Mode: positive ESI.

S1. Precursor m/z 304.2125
Large: 215.1277 [C11H19O4+ loss of C4H11NO]. Medium: 97.1022 [C7H13+]; 125.0966 [C8H13O+]; 216.1319. Small: 101.0969; 107.0849; 109.1031; 135.0815; 171.1011; 199.1317; 304.2090 [C15H30NO5+ (precursor)].
Annotation?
C15H30NO5+; most likely C15H30NO5 as [M]+. No structure assigned. (p = 0.79). RT = 3.6 min.
Structure candidates for C15H30NO5 [M]+, most likely first: C[N+](C)(CCO)CCOC(=O)CCCCCCCC(=O)O (in silico) 18%; none of these 82%

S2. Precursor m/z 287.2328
Large: 184.1697 [C11H22NO+ from *CCCNC(=O)CCCCCCC]. Medium: 127.1121 [C8H15O+ from *C(=O)CCCCCCC]; 185.1726. Small: 109.1021.
What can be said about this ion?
Likely carboxymethyl-dimethyl-[3-(octanoylamino)propyl]azanium, CCCCCCCC(=O)NCCC[N+](C)(C)CC(=O)[O-] (C15H30N2O3, [M+H]+). (p = 0.82). RT = 4.3 min.
Structure candidates for C15H30N2O3 [M+H]+, most likely first: carboxymethyl-dimethyl-[3-(octanoylamino)propyl]azanium, CCCCCCCC(=O)NCCC[N+](C)(C)CC(=O)[O-] 82%; none of these 18%

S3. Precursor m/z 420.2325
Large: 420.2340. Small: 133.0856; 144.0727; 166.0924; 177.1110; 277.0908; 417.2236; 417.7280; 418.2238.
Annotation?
Ion formula probably C18H36NaO9+. The selected precursor is its M+1 isotope peak. RT = 4.5 min

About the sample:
Source given for the study: Homo sapiens
MS platform: maXis
Preparation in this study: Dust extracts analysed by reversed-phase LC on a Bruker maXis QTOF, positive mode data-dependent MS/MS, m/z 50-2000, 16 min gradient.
Material: child mattress dust
Health: no asthma
Dataset: Mattress Dust
Keywords: asthma
